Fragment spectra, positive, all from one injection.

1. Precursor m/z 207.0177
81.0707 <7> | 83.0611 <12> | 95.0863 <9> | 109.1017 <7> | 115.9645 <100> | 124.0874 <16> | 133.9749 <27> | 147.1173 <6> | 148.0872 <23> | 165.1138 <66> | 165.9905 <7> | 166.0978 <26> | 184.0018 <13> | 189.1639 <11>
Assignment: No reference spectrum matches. No formula scored well. Small ions: 83.0611 C4H7N2+. tR 5.5 min.

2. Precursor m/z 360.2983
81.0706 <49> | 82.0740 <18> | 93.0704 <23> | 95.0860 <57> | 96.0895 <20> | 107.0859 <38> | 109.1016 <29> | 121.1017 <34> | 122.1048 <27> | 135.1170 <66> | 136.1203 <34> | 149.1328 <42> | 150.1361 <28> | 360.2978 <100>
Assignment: [M+H-H2O]+ of C24H40O3; best candidate, uncertain: Lithocholic acid, CC(CCC(=O)O)C1CCC2C3CCC4CC(O)CCC4(C)C3CCC12C. The selected precursor is its M+1 isotope peak. Estimated probability 0.57. tR 5.5 min.

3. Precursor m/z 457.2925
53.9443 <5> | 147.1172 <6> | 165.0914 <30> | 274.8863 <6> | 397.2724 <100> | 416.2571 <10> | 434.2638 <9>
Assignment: Likely formula C26H42O5 ([M+Na]+, ion C26H42NaO5+). Estimated probability 0.86. tR 5.5 min.
Peaks: 397.2724: C24H38NaO3+ (loss of C2H4O2) | 165.0914: C10H13O2+ | 147.1172: C11H15+

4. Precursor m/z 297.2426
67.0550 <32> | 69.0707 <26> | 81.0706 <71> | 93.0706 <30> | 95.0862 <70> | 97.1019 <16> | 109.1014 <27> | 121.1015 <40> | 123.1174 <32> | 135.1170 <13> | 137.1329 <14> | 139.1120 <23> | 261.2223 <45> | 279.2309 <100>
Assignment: Ion formula C18H33O3+; adduct and structure open. Estimated probability 1.00. tR 5.6 min.
Peaks: 261.2223: C18H29O+ (loss of 2 H2O) | 139.1120: C9H15O+ (loss of C9H18O2) | 137.1329: C10H17+ (loss of C8H16O3) | 135.1170: C10H15+ (loss of C8H18O3) | 123.1174: C9H15+ (loss of C9H18O3) | 121.1015: C9H13+ (loss of C9H20O3) | 109.1014: C8H13+ (loss of C10H20O3) | 97.1019: C7H13+ | 95.0862: C7H11+ | 93.0706: C7H9+ | 81.0706: C6H9+ | 69.0707: C5H9+ | 67.0550: C5H7+

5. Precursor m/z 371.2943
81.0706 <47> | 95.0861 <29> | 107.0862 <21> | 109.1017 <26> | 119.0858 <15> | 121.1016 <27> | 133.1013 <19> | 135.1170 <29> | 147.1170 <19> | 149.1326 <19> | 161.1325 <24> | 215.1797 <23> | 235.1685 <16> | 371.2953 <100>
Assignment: [M+H-2H2O]+ of C25H42O4; probably Methyl Deoxycholate, COC(=O)CCC(C)C1CCC2C3CCC4CC(O)CCC4(C)C3CC(O)C12C or a near isomer. Estimated probability 0.84. tR 5.6 min.
Structure candidates, most likely first: Methyl Deoxycholate, COC(=O)CCC(C)C1CCC2C3CCC4CC(O)CCC4(C)C3CC(O)C12C as [M+H-2H2O]+, p=48% | COC(=O)CCC(C)C1CCC2C3C(O)CC4CC(O)CCC4(C)C3CCC12C as [M+H-2H2O]+, p=6% | COC(=O)CCC(C)C1CCC2C3CCC4C=CCCC4(C)C3CC(O)C12C as [M+H-H2O]+, p=5% | COC(=O)CCC(C)C1CCC2C3CCC4CC(O)CCC4(C)C3C(O)CC12C as [M+H-2H2O]+, p=5% | CC(CCC(=O)O)C1(C)CCC2C3C(O)CC4CC(O)CCC4(C)C3CCC21C as [M+H-2H2O]+, p=3% | not listed, p=33%
Peaks: 371.2953: C25H39O2+ (precursor) | 215.1797: C16H23+ (loss of C9H16O2) | 161.1325: C12H17+ | 149.1326: C11H17+ | 147.1170: C11H15+ | 135.1170: C10H15+ | 133.1013: C10H13+ | 121.1016: C9H13+ | 119.0858: C9H11+ | 109.1017: C8H13+ | 107.0862: C8H11+ | 95.0861: C7H11+ | 81.0706: C6H9+

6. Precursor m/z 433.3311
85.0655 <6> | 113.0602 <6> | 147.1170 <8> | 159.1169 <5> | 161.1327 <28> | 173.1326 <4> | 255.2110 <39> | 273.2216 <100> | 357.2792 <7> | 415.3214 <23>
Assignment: Tentatively Barbourgenin, CC1C2C(CC3C4CCC5CC(O)CCC5(C)C4CCC32C)OC12CCC(CO)CO2 or a related isomer (C27H44O4, [M+H]+). Estimated probability 0.51. tR 5.6 min.
Structure candidates for C27H44O4 [M+H]+, most likely first: Barbourgenin, CC1C2C(CC3C4CCC5CC(O)CCC5(C)C4CCC32C)OC12CCC(CO)CO2, p=5% | CC1C2C(CC3C4CCC5CC(O)CCC5(C)C4CCC32C)OC12CCC(C)(O)CO2, p=5% | CC1COC2(OC3CC4C5CCC6CC(O)CCC6(C)C5CCC4(C)C3C2C)C(O)C1, p=4% | CC1COC(C2(O)OC3CC4C5CCC6CC(O)CCC6(C)C5CCC4(C)C3C2C)C1, p=3% | not listed, p=83%
Peaks: 415.3214: C27H43O3+ (loss of H2O) | 357.2792: C24H37O2+ (loss of C3H8O2) | 273.2216: C19H29O+ (loss of C8H16O3) | 255.2110: C19H27+ (loss of C8H18O4) | 173.1326: C13H17+ | 161.1327: C12H17+ | 159.1169: C12H15+ | 147.1170: C11H15+ | 113.0602: C6H9O2+ | 85.0655: C5H9O+

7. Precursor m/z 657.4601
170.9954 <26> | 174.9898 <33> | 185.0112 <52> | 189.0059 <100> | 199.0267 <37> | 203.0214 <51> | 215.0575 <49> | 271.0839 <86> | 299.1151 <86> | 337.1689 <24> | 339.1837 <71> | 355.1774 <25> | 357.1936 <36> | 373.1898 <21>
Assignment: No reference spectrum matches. Tentative formulas, best first: C35H66N2O7P+, score 0.15. tR 5.8 min.

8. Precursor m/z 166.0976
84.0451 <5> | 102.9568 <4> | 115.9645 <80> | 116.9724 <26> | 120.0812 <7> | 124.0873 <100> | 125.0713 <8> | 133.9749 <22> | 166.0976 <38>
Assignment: Ion formula C8H12N3O+; adduct and structure open. This scan alone may not settle the call. tR 5.8 min.

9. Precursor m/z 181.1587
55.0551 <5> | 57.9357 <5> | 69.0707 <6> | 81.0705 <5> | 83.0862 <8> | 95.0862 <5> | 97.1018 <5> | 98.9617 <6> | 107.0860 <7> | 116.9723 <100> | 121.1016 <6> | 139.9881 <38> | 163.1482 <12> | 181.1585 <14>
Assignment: Ion formula C12H21O+; adduct and structure open. Much of the strong signal is not assigned to this ion. tR 5.8 min.

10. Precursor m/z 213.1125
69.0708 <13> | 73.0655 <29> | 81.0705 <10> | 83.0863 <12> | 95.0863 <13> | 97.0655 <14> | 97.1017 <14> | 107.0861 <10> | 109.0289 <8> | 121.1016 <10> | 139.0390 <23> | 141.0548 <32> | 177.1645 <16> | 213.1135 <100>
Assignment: Likely formula C11H16O4 ([M+H]+, ion C11H17O4+). Estimated probability 0.89. tR 5.9 min.
Peaks: 213.1135: C11H17O4+ (precursor) | 141.0548: C7H9O3+ (loss of C4H8O) | 139.0390: C7H7O3+ (loss of C4H10O) | 121.1016: C9H13+ (loss of C2H4O4) | 109.0289: C6H5O2+ (loss of C5H12O2) | 107.0861: C8H11+ (loss of C3H6O4) | 97.1017: C7H13+ (loss of C4H4O4) | 97.0655: C6H9O+ (loss of C5H8O3) | 95.0863: C7H11+ (loss of C4H6O4) | 83.0863: C6H11+ (loss of C5H6O4) | 81.0705: C6H9+ (loss of C5H8O4) | 73.0655: C4H9O+ (loss of C7H8O3) | 69.0708: C5H9+ (loss of C6H8O4)

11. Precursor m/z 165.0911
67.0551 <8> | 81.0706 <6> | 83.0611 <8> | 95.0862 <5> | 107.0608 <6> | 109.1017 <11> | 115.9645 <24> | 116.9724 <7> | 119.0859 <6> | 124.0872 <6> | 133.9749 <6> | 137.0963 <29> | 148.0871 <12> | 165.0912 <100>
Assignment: Ion formula C10H13O2+; adduct and structure open. May be an in-source fragment. tR 5.9 min.

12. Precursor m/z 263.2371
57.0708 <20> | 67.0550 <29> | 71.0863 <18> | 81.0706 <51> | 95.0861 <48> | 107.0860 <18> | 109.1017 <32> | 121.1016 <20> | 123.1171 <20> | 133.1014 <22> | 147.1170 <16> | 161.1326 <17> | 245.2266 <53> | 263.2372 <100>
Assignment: Ion formula C18H31O+; adduct and structure open. Estimated probability 1.00. tR 5.9 min.
Peaks: 263.2372: C18H31O+ (precursor) | 245.2266: C18H29+ (loss of H2O) | 161.1326: C12H17+ (loss of C6H14O) | 147.1170: C11H15+ (loss of C7H16O) | 133.1014: C10H13+ (loss of C8H18O) | 123.1171: C9H15+ (loss of C9H16O) | 121.1016: C9H13+ (loss of C9H18O) | 109.1017: C8H13+ (loss of C10H18O) | 107.0860: C8H11+ (loss of C10H20O) | 95.0861: C7H11+ (loss of C11H20O) | 81.0706: C6H9+ (loss of C12H22O) | 71.0863: C5H11+ (loss of C13H20O) | 67.0550: C5H7+ (loss of C13H24O) | 57.0708: C4H9+

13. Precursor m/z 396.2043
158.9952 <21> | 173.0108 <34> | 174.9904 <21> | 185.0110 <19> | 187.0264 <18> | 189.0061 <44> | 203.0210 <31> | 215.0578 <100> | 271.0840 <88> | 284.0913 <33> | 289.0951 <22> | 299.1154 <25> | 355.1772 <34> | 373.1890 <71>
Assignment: Reads as metal adduct ion. Estimated probability 0.60. tR 5.9 min.

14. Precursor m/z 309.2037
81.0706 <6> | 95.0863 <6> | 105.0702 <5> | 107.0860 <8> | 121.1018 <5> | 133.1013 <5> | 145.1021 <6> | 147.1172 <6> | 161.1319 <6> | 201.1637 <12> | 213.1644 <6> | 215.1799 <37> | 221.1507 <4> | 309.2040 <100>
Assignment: [M+Na]+ of C16H30O4; best candidate, uncertain: 2,2,4-Trimethyl-1,3-pentadienol diisobutyrate, CC(C)C(=O)OCC(C)(C)C(OC(=O)C(C)C)C(C)C. This ion alone may not settle the call. Estimated probability 0.66. tR 6.0 min.
Peaks: 309.2040: C16H30NaO4+ (precursor) | 215.1799: C16H23+ (loss of H7NaO4) | 213.1644: C16H21+ (loss of H9NaO4) | 201.1637: C15H21+ (loss of CH9NaO4) | 147.1172: C11H15+ (loss of C5H15NaO4) | 145.1021: C11H13+ (loss of C5H17NaO4) | 133.1013: C10H13+ (loss of C6H17NaO4) | 121.1018: C9H13+ (loss of C7H17NaO4) | 107.0860: C8H11+ | 105.0702: C8H9+ | 95.0863: C7H11+ | 81.0706: C6H9+

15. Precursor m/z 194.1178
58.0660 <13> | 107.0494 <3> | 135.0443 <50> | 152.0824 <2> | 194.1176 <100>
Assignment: [M]+ of C11H16NO2; best candidate, uncertain: (4-carboxyphenyl)methyl-trimethylazanium, C[N+](C)(C)Cc1ccc(C(=O)O)cc1. Estimated probability 0.58. tR 6.0 min.
Structure candidates for C11H16NO2 [M]+, most likely first: (4-carboxyphenyl)methyl-trimethylazanium, C[N+](C)(C)Cc1ccc(C(=O)O)cc1, p=58% | (3-carboxyphenyl)methyl-trimethylazanium, C[N+](C)(C)Cc1cccc(C(=O)O)c1, p=6% | not listed, p=36%
Peaks: 194.1176: C11H16NO2+ (precursor) | 135.0443: C8H7O2+ (loss of C3H9N) | 107.0494: C7H7O+ (loss of C4H9NO) | 58.0660: C3H8N+ (loss of C8H8O2)

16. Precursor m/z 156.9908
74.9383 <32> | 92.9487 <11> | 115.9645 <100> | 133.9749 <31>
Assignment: Reads as inorganic or metal-containing ion. Estimated probability 0.80. tR 6.0 min.

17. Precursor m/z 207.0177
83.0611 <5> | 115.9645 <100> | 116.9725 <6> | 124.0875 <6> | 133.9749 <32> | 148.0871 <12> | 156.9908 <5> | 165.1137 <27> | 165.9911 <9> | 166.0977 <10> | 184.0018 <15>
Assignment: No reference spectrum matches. No formula scored well. Small ions: 83.0611 C4H7N2+. tR 6.0 min.

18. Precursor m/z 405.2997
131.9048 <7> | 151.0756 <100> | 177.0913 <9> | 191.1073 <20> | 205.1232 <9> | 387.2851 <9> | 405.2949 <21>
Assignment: [M+H]+ of C25H40O4; probably 11'-Carboxy-gamma-chromanol, Cc1c(O)cc2c(c1C)OC(C)(CCCC(C)CCCC(C)CCC(=O)O)CC2 or a near isomer. Likely class: Prenol lipids. Estimated probability 0.71. tR 6.1 min.
Structure candidates for C25H40O4 [M+H]+, most likely first: 11'-Carboxy-gamma-chromanol, Cc1c(O)cc2c(c1C)OC(C)(CCCC(C)CCCC(C)CCC(=O)O)CC2, p=71% | not listed, p=29%
Peaks: 205.1232: C13H17O2+ | 191.1073: C12H15O2+ | 177.0913: C11H13O2+ | 151.0756: C9H11O2+

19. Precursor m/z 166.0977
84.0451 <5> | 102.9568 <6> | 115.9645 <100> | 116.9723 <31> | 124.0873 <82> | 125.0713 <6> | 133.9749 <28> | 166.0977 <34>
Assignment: Ion formula C8H12N3O+; adduct and structure open. This scan alone may not settle the call. Much of the strong signal is not assigned to this ion. tR 6.2 min.

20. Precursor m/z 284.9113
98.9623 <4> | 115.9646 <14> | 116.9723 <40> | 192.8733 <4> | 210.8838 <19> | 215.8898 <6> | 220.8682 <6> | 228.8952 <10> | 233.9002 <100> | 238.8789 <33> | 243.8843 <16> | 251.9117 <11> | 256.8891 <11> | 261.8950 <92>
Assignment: Reads as inorganic or metal-containing ion. Estimated probability 0.80. tR 6.4 min.

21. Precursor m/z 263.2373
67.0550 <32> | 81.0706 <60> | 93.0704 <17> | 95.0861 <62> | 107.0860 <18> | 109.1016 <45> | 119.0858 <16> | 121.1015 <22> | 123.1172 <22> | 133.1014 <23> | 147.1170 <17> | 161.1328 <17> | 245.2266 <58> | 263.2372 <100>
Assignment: Ion formula C18H31O+; adduct and structure open. Estimated probability 1.00. tR 6.4 min.
Peaks: 263.2372: C18H31O+ (precursor) | 245.2266: C18H29+ (loss of H2O) | 161.1328: C12H17+ (loss of C6H14O) | 147.1170: C11H15+ (loss of C7H16O) | 133.1014: C10H13+ (loss of C8H18O) | 123.1172: C9H15+ (loss of C9H16O) | 121.1015: C9H13+ (loss of C9H18O) | 119.0858: C9H11+ (loss of C9H20O) | 109.1016: C8H13+ (loss of C10H18O) | 107.0860: C8H11+ (loss of C10H20O) | 95.0861: C7H11+ (loss of C11H20O) | 93.0704: C7H9+ (loss of C11H22O) | 81.0706: C6H9+ (loss of C12H22O) | 67.0550: C5H7+ (loss of C13H24O)

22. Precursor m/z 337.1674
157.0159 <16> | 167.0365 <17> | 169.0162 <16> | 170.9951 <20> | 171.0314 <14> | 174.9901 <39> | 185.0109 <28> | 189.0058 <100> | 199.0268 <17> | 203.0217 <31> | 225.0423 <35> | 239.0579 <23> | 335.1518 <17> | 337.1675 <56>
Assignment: Reads as metal adduct ion. Estimated probability 0.88. tR 6.5 min.

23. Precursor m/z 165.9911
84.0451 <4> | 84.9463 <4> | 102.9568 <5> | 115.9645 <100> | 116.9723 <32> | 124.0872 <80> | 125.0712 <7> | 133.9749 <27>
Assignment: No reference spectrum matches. No formula scored well. tR 6.5 min.

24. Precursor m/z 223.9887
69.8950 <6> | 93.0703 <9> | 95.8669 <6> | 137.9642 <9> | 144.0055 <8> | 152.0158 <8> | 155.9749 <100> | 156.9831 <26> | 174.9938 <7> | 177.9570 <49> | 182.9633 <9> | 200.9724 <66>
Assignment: Reads as inorganic or metal-containing ion. Estimated probability 0.80. tR 6.5 min.

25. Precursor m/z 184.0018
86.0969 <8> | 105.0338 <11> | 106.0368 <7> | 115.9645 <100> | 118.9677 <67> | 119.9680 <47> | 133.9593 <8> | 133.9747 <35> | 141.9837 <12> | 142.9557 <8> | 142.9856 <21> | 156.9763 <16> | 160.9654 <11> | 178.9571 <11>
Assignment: Reads as inorganic or metal-containing ion. Estimated probability 0.80. tR 6.5 min.

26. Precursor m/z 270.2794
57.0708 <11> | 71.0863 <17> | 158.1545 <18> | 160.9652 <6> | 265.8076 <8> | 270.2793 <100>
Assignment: Likely formula C17H35NO ([M+H]+, ion C17H36NO+). Estimated probability 0.81. tR 6.5 min.
Structure candidates for C17H35NO [M+H]+, most likely first: 7-methyl-N-octyloctanamide, CCCCCCCCNC(=O)CCCCCC(C)C, p=23% | Capsi-amide, CC(=O)NCCCCCCCCCCCCC(C)C, p=10% | N-octylnonanamide, CCCCCCCCNC(=O)CCCCCCCC, p=7% | not listed, p=60%
Peaks: 270.2793: C17H36NO+ (precursor) | 158.1545: C9H20NO+ (loss of C8H16) | 71.0863: C5H11+ (loss of C12H25NO) | 57.0708: C4H9+

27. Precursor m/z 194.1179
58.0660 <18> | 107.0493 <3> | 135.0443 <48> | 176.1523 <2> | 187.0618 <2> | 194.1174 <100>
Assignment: [M]+ of C11H16NO2; best candidate, uncertain: (4-carboxyphenyl)methyl-trimethylazanium, C[N+](C)(C)Cc1ccc(C(=O)O)cc1. Estimated probability 0.58. tR 6.5 min.
Structure candidates for C11H16NO2 [M]+, most likely first: (4-carboxyphenyl)methyl-trimethylazanium, C[N+](C)(C)Cc1ccc(C(=O)O)cc1, p=58% | (3-carboxyphenyl)methyl-trimethylazanium, C[N+](C)(C)Cc1cccc(C(=O)O)c1, p=6% | not listed, p=36%
Peaks: 194.1174: C11H16NO2+ (precursor) | 135.0443: C8H7O2+ (loss of C3H9N) | 107.0493: C7H7O+ (loss of C4H9NO) | 58.0660: C3H8N+ (loss of C8H8O2)

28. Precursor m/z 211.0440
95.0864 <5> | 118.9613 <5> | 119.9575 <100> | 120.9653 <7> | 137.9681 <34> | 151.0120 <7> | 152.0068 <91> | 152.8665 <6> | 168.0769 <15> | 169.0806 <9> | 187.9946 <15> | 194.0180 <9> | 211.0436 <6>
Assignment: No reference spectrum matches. Tentative formulas, best first: C6H16BrN2O+, score 0.19. tR 6.5 min.

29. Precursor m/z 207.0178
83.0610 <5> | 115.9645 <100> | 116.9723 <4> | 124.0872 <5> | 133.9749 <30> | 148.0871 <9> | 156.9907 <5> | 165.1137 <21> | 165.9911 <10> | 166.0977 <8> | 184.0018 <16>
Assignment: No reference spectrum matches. No formula scored well. tR 6.5 min.

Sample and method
Organism or sample type: Homo sapiens
MS platform: Q Exactive
Time: visit T1
Treatment: anti-inflammatory diet
Extract: methanol-water (1:1)
Material: feces
Clinical group: rheumatoid arthritis
Method: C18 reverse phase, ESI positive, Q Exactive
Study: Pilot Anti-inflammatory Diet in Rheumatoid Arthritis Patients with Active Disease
Keywords: rheumatoid arthritis, diet
Repository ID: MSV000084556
